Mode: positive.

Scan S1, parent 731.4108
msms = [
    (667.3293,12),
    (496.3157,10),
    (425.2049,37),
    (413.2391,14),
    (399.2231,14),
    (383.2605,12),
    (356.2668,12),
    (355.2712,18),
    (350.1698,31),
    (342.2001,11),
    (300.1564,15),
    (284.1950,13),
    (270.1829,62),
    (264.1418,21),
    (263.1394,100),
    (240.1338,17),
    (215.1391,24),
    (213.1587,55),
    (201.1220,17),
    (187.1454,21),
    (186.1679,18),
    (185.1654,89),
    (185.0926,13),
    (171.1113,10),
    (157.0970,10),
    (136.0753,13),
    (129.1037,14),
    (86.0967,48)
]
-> By mass alone: 86.0967 C5H12N+. Often a marker: 86.0967 (leucine or isoleucine immonium); isomers are possible. No confident formula. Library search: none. tR 266 s.

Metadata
Sample origin: Kyphosus
Acquired on: maXis
Study design: Untargeted LC-MS/MS of digesta from gut subsections of Kyphosus fish (stomach, midgut, hindgut, pyloric caeca) to describe how gut metabolomes change along the gastrointestinal tract. The design is observational, with five fish sampled at several gut positions, paired with 16S microbiota profiling.
Preparation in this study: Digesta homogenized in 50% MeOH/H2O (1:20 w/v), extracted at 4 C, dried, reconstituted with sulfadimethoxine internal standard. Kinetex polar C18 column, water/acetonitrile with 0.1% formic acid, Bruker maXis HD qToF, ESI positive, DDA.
Extract: 50% MeOH/H2O
Material: gut digesta
Gut section: midgut 2
Method: polar C18, ESI positive, DDA, maXis HD
Project: Fishgut Samples from Kona June 2019
